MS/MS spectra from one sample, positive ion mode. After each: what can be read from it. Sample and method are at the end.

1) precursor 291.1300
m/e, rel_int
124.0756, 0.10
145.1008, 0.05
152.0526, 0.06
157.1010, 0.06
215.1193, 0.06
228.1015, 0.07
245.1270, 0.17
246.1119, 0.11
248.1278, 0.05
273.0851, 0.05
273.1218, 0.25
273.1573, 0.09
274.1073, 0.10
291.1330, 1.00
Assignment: Fragments with one fitting formula: 124.0756 C7H10NO+. Formula: undetermined. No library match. Retention 4.0 min.

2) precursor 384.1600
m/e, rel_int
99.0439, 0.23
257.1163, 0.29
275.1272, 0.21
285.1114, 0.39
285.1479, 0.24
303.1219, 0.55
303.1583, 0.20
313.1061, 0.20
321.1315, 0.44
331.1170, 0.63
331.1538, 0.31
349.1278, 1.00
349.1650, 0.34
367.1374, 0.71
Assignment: Likely calcium adduct ion: CaC13H32N2O6S+. Retention 4.0 min.

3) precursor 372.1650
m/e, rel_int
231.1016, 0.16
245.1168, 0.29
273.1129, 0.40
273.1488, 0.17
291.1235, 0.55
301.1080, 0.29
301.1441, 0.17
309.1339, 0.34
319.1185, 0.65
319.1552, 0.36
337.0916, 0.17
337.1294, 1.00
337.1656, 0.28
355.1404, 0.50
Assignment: Likely formula C17H22O8 ([M+NH4]+, ion C17H26NO8+). Retention 4.0 min.

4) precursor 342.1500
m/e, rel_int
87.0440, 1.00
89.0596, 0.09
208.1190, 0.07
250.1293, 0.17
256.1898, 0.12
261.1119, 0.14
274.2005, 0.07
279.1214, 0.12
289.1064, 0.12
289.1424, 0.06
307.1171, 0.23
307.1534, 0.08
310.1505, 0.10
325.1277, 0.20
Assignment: Fragments with one fitting formula: 89.0596 C4H9O2+, 87.0440 C4H7O2+. Formula: undetermined. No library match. Retention 4.0 min.

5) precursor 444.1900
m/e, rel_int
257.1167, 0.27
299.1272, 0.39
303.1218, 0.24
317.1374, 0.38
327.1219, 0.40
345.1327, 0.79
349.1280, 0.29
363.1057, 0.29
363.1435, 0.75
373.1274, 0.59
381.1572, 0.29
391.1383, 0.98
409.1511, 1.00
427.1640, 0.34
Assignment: Precursor loses NH3 to 427.1640. Formula: undetermined. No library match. Retention 4.0 min.

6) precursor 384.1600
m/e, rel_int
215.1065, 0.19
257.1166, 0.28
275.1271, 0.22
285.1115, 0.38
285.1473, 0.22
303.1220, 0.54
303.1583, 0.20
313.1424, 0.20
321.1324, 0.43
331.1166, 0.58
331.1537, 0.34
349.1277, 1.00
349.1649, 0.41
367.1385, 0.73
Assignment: Likely calcium adduct ion: CaC13H32N2O6S+. Retention 4.1 min.

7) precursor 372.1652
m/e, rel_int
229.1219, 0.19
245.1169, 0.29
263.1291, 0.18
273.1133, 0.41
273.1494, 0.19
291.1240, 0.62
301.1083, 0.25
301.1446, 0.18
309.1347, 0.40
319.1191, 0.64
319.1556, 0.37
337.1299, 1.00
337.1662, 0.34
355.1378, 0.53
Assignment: Ion formula C17H26NO8+; adduct and structure open. This scan alone may not settle the call. Retention 4.1 min.

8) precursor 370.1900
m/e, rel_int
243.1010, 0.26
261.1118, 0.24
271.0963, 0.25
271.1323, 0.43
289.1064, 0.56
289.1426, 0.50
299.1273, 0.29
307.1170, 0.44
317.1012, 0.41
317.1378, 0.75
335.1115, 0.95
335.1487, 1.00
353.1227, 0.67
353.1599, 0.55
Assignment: Likely calcium adduct ion: CaC17H32NO5+. Retention 4.1 min.
